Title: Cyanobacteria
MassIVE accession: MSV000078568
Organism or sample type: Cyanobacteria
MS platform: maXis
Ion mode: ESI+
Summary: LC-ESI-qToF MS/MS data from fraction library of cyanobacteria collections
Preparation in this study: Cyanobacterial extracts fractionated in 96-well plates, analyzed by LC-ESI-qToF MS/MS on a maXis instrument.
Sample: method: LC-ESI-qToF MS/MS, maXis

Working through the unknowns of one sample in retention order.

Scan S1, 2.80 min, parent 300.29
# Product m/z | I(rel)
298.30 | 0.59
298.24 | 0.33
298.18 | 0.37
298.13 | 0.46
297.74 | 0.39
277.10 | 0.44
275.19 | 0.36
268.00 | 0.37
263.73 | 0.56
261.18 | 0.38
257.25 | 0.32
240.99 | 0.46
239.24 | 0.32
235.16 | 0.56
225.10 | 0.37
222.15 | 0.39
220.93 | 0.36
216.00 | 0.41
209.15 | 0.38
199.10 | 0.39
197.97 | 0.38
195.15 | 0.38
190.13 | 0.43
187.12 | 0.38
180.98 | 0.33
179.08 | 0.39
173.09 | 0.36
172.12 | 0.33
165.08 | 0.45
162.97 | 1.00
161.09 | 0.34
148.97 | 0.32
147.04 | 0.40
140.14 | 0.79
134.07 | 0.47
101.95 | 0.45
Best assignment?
Ion formula probably C18H38NO2+. A better scan would help confirm this.

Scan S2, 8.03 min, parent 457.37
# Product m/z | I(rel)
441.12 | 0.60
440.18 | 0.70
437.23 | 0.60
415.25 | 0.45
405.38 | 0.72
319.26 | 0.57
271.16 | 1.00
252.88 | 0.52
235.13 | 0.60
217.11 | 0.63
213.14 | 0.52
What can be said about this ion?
Ion formula probably C30H49O3+. A better scan would help confirm this.

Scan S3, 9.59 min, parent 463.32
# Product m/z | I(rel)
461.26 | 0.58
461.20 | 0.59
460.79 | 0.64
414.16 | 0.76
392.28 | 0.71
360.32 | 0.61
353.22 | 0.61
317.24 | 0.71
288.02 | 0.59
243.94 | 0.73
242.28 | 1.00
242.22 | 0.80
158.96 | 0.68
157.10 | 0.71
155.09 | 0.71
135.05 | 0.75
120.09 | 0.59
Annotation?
Ion formula probably C26H48KO4+. This ion alone may not settle the call.

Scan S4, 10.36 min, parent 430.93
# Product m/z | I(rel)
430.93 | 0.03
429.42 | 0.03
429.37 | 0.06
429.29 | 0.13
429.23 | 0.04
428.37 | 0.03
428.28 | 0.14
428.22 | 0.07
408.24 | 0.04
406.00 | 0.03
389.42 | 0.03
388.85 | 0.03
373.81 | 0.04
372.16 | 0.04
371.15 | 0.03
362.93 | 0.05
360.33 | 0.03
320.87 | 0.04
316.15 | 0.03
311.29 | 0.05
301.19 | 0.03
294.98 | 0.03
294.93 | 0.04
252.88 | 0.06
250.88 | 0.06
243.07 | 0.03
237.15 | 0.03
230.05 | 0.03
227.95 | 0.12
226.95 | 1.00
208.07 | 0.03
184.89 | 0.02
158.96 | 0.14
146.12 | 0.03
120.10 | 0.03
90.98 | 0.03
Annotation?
Reads as inorganic or metal-containing ion. A better scan would help confirm this.

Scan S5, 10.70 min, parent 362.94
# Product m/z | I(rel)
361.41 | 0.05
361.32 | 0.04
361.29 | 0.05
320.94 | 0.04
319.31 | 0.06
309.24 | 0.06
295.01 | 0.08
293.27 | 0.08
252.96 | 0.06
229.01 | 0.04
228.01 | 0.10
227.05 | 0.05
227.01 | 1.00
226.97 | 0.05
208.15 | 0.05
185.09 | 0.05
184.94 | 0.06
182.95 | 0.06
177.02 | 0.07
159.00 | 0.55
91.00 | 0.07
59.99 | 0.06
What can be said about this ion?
Reads as inorganic or metal-containing ion. A better scan would help confirm this.

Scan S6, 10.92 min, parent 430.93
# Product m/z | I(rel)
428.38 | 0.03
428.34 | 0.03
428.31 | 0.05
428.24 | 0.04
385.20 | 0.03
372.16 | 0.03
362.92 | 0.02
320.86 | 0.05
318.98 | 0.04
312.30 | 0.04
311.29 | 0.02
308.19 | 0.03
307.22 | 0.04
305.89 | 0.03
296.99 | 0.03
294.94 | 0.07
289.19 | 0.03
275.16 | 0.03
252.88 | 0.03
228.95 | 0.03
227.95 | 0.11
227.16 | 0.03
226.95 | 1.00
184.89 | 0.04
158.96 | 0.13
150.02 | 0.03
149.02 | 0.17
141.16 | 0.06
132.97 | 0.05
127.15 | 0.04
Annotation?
Reads as inorganic or metal-containing ion. A better scan would help confirm this.

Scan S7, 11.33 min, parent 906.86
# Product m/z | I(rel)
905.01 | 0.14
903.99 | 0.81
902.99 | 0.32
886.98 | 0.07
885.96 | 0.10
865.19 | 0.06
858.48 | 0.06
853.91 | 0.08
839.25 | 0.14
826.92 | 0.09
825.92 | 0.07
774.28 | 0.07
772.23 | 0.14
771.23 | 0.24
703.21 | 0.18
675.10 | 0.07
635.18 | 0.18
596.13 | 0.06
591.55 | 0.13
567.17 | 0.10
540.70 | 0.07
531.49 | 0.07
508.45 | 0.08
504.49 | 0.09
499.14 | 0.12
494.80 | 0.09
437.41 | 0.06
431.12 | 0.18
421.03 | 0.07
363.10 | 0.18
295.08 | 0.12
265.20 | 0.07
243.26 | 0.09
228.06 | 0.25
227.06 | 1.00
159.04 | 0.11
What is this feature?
Ion formula probably C57H112NO6+. A better scan would help confirm this.

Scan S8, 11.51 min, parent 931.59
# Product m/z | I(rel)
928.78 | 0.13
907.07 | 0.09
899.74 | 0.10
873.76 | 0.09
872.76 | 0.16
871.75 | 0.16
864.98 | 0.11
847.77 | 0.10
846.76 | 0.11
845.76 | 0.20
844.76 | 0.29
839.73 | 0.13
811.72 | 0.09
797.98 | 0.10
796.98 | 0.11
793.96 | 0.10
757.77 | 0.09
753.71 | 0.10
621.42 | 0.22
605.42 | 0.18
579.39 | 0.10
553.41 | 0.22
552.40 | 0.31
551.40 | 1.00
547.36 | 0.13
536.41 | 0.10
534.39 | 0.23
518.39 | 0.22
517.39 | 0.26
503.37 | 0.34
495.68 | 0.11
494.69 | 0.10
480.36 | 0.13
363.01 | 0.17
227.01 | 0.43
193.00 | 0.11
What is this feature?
Ion formula probably C51H83N2O13+.
Candidates for C51H79NO13 [M+NH4]+, with the chance of each: 0.30 Rapamycin, COC1CC2CCC(C)C(O)(O2)C(=O)C(=O)N2CCCCC2C(=O)OC(C(C)CC2CCC(O)C(OC)C2)CC(=O)C(C)C=C(C)C(O)C(OC)C(=O)C(C)CC(C)C=CC=CC=C1C | 0.70 other

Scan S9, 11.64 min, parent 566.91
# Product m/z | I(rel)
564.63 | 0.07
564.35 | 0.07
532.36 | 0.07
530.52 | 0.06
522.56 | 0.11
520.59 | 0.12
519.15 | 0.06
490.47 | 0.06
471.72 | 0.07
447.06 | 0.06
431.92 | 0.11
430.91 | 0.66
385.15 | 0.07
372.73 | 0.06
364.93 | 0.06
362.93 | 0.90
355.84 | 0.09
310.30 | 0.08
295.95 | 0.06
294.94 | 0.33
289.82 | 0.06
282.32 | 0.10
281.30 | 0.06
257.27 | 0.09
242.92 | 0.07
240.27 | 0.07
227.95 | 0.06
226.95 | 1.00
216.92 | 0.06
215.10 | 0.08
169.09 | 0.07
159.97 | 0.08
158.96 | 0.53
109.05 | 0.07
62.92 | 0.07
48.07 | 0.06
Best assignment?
Reads as inorganic or metal-containing ion.

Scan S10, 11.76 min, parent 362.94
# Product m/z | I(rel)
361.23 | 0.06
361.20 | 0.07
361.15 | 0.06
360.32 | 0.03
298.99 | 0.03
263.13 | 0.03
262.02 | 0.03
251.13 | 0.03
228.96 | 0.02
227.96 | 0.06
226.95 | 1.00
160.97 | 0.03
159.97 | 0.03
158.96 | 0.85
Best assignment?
Reads as inorganic or metal-containing ion.

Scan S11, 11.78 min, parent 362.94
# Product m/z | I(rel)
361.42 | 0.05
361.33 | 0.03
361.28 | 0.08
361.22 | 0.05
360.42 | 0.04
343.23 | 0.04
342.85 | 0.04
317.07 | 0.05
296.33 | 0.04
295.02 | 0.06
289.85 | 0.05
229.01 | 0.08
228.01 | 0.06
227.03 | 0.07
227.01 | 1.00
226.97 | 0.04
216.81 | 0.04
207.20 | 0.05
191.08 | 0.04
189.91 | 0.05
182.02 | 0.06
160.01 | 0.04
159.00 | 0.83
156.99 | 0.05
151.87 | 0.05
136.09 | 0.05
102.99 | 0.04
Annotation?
Reads as inorganic or metal-containing ion. A better scan would help confirm this.

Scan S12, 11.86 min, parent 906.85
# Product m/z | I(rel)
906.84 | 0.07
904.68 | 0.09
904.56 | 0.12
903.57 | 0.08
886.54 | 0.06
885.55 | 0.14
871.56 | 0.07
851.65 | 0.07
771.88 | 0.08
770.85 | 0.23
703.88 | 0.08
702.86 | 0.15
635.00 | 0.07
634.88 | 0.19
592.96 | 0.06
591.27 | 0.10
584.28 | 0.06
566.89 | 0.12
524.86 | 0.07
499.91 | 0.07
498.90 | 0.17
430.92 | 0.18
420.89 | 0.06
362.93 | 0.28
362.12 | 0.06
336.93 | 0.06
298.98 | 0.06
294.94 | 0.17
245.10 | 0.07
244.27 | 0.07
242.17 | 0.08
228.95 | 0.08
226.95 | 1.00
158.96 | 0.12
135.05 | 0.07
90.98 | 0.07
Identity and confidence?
Ion formula probably C57H112NO6+. A better scan would help confirm this.

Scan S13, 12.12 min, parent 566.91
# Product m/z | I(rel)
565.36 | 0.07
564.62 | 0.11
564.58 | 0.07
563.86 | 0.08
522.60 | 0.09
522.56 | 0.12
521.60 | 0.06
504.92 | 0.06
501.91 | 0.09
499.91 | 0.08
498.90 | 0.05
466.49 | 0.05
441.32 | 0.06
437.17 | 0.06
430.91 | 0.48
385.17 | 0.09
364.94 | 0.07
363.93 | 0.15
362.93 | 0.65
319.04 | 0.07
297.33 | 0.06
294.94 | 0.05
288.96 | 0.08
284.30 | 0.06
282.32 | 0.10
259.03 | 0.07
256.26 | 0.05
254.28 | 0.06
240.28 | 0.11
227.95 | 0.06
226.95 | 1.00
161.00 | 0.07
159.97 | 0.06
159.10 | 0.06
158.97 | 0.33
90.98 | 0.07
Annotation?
Reads as inorganic or metal-containing ion.

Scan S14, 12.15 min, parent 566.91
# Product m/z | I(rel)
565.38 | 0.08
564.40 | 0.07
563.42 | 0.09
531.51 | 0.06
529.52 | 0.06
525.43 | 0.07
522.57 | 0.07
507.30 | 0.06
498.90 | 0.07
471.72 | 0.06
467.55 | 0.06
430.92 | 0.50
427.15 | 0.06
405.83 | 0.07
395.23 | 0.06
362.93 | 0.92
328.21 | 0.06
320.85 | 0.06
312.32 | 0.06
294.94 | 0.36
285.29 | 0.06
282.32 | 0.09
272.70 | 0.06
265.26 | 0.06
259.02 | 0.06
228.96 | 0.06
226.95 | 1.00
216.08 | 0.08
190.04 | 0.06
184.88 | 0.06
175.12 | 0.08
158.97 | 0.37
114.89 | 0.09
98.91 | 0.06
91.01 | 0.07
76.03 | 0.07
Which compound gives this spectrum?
Reads as inorganic or metal-containing ion.

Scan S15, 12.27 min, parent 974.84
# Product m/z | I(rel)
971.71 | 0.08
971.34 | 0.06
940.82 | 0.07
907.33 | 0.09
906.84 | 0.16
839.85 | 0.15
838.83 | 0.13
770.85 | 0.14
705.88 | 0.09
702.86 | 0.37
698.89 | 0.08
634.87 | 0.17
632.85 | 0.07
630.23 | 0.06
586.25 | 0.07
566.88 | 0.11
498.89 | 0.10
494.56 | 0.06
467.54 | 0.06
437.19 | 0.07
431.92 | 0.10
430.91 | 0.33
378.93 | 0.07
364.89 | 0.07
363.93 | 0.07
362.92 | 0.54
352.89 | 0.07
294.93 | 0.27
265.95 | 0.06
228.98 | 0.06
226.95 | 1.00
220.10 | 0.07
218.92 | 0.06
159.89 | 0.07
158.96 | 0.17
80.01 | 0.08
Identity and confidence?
Ion formula probably C58H113NNaO8+. This ion alone may not settle the call.

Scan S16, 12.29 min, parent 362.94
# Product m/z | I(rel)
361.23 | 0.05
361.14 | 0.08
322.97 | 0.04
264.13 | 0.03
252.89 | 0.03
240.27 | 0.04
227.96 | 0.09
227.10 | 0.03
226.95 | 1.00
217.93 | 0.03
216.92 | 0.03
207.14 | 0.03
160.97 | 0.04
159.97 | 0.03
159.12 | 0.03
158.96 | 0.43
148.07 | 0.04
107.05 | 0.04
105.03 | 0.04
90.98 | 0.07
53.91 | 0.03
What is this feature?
Reads as inorganic or metal-containing ion.
